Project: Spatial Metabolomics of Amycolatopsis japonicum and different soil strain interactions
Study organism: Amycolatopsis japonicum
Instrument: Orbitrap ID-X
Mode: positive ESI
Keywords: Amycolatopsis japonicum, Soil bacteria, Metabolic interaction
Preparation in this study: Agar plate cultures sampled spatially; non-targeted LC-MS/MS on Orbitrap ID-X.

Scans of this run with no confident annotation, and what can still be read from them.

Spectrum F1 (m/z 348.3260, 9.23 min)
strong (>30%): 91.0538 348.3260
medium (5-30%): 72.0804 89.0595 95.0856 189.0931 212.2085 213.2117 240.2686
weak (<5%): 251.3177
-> Ion C23H42NO+, likely [M]+ of C23H42NO; structure open. Likely class: Benzene and substituted derivatives.
Peak assignments: 348.3260 C23H42NO+ (precursor); 240.2686 C16H34N+; 95.0856 C7H11+; 91.0538 C7H7+; 72.0804 C4H10N+

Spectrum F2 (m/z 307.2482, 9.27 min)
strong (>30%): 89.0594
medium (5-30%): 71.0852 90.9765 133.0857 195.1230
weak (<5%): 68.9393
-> [M+H]+ of C16H34O5, probably CCCCCCCCOCCOCCOCCOCCO. Likely class: Organooxygen compounds.
Structure candidates for C16H34O5 [M+H]+, most likely first: CCCCCCCCOCCOCCOCCOCCO: 0.81; not listed: 0.19
Peak assignments: 195.1230 C8H19O5+; 89.0594 C4H9O2+; 71.0852 C5H11+

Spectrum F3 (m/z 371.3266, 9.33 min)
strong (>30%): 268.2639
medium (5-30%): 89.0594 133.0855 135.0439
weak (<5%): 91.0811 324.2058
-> Ion formula C21H43N2O3+; adduct and structure open. Likely class: Carboxylic acids and derivatives. This scan alone may not settle the call.
Peak assignments: 268.2639 C17H34NO+; 135.0439 C8H7O2+

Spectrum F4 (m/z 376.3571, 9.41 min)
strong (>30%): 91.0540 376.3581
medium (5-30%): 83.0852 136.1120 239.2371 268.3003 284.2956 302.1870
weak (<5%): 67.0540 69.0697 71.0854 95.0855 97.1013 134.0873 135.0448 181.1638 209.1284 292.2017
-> Ion C25H46NO+, likely [M]+ of C25H46NO; structure open. Likely class: Benzene and substituted derivatives.
Structure candidates for C25H46NO [M]+, most likely first: CCCCCCCCCCCCCCCC(O)[N+](C)(C)Cc1ccccc1 (in silico): 0.09; CCCCCCCCCCCCC(O)CCC[N+](C)(C)Cc1ccccc1 (in silico): 0.05; benzyl-(2-hydroxyhexadecan-3-yl)-dimethylazanium, CCCCCCCCCCCCCC(C(C)O)[N+](C)(C)Cc1ccccc1: 0.04; benzyl-(2-hydroxyhexadecyl)-dimethylazanium, CCCCCCCCCCCCCCC(O)C[N+](C)(C)Cc1ccccc1: 0.03; not listed: 0.79
Peak assignments: 376.3581 C25H46NO+ (precursor); 268.3003 C18H38N+; 239.2371 C16H31O+; 136.1120 C9H14N+; 95.0855 C7H11+; 91.0540 C7H7+; 83.0852 C6H11+; 69.0697 C5H9+

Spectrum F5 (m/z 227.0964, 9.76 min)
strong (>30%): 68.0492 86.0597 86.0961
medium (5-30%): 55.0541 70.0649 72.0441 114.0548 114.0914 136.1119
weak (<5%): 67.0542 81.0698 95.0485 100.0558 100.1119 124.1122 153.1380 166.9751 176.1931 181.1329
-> Candidate ion formulas, none certain: C9H15N4OS+ 0.79. The first would be C9H14N4OS as [M+H]+. If C9H15N4OS+: fragment formulas: 124.1122 C8H14N+, 114.0914 C6H12NO+, 86.0961 C5H12N+, 86.0597 C4H8NO+, 81.0698 C6H9+, 72.0441 C3H6NO+, 70.0649 C4H8N+, 68.0492 C4H6N+, 55.0541 C4H7+. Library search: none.

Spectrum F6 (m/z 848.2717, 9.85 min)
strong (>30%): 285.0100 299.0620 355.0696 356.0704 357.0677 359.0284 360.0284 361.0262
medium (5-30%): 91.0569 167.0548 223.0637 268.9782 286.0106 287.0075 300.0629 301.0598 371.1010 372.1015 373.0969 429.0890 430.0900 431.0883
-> Likely siloxane background ion.

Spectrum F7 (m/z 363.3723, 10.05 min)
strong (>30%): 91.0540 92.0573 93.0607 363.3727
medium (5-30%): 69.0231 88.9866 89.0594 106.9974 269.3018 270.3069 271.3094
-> Fragments with one fitting formula: 91.0540 C7H7+, 89.0594 C4H9O2+. Formula: undetermined. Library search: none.

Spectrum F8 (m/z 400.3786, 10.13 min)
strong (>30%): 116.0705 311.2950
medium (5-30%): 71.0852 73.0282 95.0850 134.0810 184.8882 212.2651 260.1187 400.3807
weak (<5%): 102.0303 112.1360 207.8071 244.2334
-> Fragments with one fitting formula: 134.0810 C5H12NO3+, 116.0705 C5H10NO2+, 95.0850 C7H11+, 73.0282 C3H5O2+, 71.0852 C5H11+. Formula: undetermined. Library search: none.

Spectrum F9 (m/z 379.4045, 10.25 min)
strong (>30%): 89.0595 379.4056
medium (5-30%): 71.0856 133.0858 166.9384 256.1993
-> Fragments with one fitting formula: 89.0595 C4H9O2+, 71.0856 C5H11+. Formula: undetermined. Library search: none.

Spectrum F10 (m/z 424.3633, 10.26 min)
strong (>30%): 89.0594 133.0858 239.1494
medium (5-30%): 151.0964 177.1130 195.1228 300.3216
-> Likely Laureth-5, CCCCCCCCCCCCOCCOCCOCCOCCOCCO or a close isomer (C22H46O6, [M+NH4]+). Likely class: Organooxygen compounds.
Structure candidates for C22H46O6 [M+NH4]+, most likely first: Laureth-5, CCCCCCCCCCCCOCCOCCOCCOCCOCCO: 0.49; CCCCCCCCCCC(C)OCCOCCOCCOCCOCCO: 0.17; CCCCCCCCCC(CC)OCCOCCOCCOCCOCCO: 0.09; CCCCCCCC(CCCC)OCCOCCOCCOCCOCCO: 0.04; not listed: 0.21
Peak assignments: 239.1494 C10H23O6+; 195.1228 C8H19O5+; 151.0964 C6H15O4+

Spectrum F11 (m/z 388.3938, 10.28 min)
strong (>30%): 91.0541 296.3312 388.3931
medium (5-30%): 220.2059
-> Likely N-Benzyldimethylstearyl ammonium, CCCCCCCCCCCCCCCCCC[N+](C)(C)Cc1ccccc1 or a close isomer (C27H50N, [M]+). Likely class: Benzene and substituted derivatives.
Structure candidates for C27H50N [M]+, most likely first: N-Benzyldimethylstearyl ammonium, CCCCCCCCCCCCCCCCCC[N+](C)(C)Cc1ccccc1: 0.85; not listed: 0.15
Peak assignments: 388.3931 C27H50N+ (precursor); 296.3312 C20H42N+ (loss of C7H8); 220.2059 C15H26N+; 91.0541 C7H7+

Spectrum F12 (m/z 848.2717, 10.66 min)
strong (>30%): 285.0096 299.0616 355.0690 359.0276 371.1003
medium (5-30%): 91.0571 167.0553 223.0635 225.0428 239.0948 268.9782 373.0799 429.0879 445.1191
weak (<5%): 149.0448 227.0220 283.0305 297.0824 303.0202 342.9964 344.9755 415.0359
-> Likely siloxane background ion.

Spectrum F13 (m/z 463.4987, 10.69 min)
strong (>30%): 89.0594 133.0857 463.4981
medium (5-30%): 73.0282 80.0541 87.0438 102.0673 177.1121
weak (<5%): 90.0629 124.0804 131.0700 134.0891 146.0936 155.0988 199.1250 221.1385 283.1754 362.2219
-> Fragments with one fitting formula: 89.0594 C4H9O2+, 87.0438 C4H7O2+, 73.0282 C3H5O2+. Formula: undetermined. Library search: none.

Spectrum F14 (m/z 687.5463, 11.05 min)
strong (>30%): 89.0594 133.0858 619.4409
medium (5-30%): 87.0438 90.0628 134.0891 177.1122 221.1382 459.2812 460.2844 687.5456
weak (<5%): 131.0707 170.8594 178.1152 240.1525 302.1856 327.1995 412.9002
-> Ion C35H76NO11+, likely [M+NH4]+ of C35H72O11; structure open. What was isolated is the M+1 isotope of that ion.

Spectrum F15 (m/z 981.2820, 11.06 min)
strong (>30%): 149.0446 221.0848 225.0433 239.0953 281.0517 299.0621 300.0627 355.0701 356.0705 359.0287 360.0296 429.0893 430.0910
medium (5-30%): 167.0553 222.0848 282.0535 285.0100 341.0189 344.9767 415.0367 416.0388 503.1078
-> Fragments with one fitting formula: 149.0446 C5H9O5+. Formula: undetermined. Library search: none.

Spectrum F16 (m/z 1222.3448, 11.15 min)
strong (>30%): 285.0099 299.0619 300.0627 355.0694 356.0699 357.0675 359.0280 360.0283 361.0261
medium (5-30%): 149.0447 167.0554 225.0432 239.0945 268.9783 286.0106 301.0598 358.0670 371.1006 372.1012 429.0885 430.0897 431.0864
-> Likely siloxane background ion.

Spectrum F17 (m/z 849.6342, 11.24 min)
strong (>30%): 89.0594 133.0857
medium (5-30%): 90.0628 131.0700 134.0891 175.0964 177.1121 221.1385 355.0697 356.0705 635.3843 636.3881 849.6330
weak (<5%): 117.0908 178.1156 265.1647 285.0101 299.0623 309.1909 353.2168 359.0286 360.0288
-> Fragments with one fitting formula: 131.0700 C6H11O3+, 89.0594 C4H9O2+. Formula: undetermined. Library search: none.

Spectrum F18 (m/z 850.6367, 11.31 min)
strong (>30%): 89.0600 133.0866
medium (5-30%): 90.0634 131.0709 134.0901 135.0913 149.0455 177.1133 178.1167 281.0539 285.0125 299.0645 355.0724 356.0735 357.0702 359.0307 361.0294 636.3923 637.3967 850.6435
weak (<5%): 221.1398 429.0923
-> Fragments with one fitting formula: 149.0455 C6H5N4O+, 89.0600 C4H9O2+. Formula: undetermined. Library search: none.

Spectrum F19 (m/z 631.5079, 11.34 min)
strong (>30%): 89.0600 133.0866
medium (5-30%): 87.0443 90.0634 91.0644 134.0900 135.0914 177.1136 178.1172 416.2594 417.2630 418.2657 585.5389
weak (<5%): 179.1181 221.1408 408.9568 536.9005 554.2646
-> Fragments with one fitting formula: 89.0600 C4H9O2+, 87.0443 C4H7O2+. Formula: undetermined. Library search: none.

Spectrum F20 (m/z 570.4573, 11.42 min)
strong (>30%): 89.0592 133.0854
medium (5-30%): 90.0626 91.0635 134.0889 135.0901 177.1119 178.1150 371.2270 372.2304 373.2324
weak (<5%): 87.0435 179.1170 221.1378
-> Best ion formula, uncertain: C29H64NO9+. The call may need more than this one scan.
Peak assignments: 371.2270 C16H35O9+; 89.0592 C4H9O2+; 87.0435 C4H7O2+

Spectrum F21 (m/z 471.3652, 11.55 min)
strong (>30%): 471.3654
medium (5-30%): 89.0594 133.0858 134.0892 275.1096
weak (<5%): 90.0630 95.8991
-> Best ion formula, uncertain: C25H52NaO6+. Another ion of the same compound would help confirm this.

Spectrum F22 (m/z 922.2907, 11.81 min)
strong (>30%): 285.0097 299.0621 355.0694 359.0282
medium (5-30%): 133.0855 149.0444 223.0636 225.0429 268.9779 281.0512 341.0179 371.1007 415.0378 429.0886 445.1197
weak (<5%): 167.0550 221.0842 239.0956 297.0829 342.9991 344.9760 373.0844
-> Fragments with one fitting formula: 149.0444 C5H9O5+. Formula: undetermined. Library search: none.
